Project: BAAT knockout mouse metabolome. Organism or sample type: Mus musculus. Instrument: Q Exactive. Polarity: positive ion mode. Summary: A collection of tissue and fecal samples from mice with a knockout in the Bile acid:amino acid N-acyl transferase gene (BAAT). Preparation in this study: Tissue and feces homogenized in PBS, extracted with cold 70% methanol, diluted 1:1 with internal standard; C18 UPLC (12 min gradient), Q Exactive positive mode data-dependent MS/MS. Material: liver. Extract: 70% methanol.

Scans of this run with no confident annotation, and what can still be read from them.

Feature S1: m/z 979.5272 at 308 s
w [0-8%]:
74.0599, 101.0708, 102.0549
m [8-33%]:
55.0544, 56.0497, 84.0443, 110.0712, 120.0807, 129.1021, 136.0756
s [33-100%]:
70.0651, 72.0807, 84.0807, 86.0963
Small ions: 110.0712 C5H8N3+, 102.0549 C4H8NO2+, 101.0708 C4H9N2O+, 86.0963 C5H12N+, 84.0807 C5H10N+, 84.0443 C4H6NO+, 74.0599 C3H8NO+, 72.0807 C4H10N+, 70.0651 C4H8N+, 56.0497 C3H6N+, 55.0544 C4H7+.

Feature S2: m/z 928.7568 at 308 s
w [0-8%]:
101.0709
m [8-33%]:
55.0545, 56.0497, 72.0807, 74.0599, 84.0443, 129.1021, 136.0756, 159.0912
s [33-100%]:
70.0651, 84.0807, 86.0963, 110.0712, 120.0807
Small ions: 159.0912 C10H11N2+, 110.0712 C5H8N3+, 101.0709 C4H9N2O+, 86.0963 C5H12N+, 84.0807 C5H10N+, 84.0443 C4H6NO+, 74.0599 C3H8NO+, 72.0807 C4H10N+, 70.0651 C4H8N+, 56.0497 C3H6N+, 55.0545 C4H7+.

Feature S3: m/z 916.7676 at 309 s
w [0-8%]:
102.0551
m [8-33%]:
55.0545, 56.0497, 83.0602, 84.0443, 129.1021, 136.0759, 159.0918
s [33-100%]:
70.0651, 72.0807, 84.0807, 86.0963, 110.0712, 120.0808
Small ions: 159.0918 C10H11N2+, 110.0712 C5H8N3+, 102.0551 C4H8NO2+, 86.0963 C5H12N+, 84.0807 C5H10N+, 84.0443 C4H6NO+, 83.0602 C4H7N2+, 72.0807 C4H10N+, 70.0651 C4H8N+, 56.0497 C3H6N+, 55.0545 C4H7+.

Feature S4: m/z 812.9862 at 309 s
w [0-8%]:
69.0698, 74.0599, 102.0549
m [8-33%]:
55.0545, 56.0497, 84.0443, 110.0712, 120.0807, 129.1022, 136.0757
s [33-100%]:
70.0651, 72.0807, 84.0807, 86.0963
Small ions: 110.0712 C5H8N3+, 102.0549 C4H8NO2+, 86.0963 C5H12N+, 84.0807 C5H10N+, 84.0443 C4H6NO+, 74.0599 C3H8NO+, 72.0807 C4H10N+, 70.0651 C4H8N+, 69.0698 C5H9+, 56.0497 C3H6N+, 55.0545 C4H7+.

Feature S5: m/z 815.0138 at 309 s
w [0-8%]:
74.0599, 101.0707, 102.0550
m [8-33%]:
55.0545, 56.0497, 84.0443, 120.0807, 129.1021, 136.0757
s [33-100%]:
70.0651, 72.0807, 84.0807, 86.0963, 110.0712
Small ions: 110.0712 C5H8N3+, 102.0550 C4H8NO2+, 101.0707 C4H9N2O+, 86.0963 C5H12N+, 84.0807 C5H10N+, 84.0443 C4H6NO+, 74.0599 C3H8NO+, 72.0807 C4H10N+, 70.0651 C4H8N+, 56.0497 C3H6N+, 55.0545 C4H7+.

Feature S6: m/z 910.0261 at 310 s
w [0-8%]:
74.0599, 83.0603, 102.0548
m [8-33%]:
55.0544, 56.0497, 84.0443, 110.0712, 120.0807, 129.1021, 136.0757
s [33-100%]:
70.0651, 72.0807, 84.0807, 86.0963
Small ions: 110.0712 C5H8N3+, 102.0548 C4H8NO2+, 86.0963 C5H12N+, 84.0807 C5H10N+, 84.0443 C4H6NO+, 83.0603 C4H7N2+, 74.0599 C3H8NO+, 72.0807 C4H10N+, 70.0651 C4H8N+, 56.0497 C3H6N+, 55.0544 C4H7+.

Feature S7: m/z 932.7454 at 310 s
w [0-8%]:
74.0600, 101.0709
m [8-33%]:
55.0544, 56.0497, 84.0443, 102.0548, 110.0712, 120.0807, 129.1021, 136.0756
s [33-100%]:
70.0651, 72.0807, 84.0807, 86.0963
Small ions: 110.0712 C5H8N3+, 102.0548 C4H8NO2+, 101.0709 C4H9N2O+, 86.0963 C5H12N+, 84.0807 C5H10N+, 84.0443 C4H6NO+, 74.0600 C3H8NO+, 72.0807 C4H10N+, 70.0651 C4H8N+, 56.0497 C3H6N+, 55.0544 C4H7+.

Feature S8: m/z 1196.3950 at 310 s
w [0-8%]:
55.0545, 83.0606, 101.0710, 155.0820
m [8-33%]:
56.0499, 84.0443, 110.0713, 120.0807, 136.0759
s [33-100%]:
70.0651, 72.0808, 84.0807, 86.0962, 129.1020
Small ions: 110.0713 C5H8N3+, 101.0710 C4H9N2O+, 86.0962 C5H12N+, 84.0807 C5H10N+, 84.0443 C4H6NO+, 83.0606 C4H7N2+, 72.0808 C4H10N+, 70.0651 C4H8N+, 56.0499 C3H6N+, 55.0545 C4H7+.
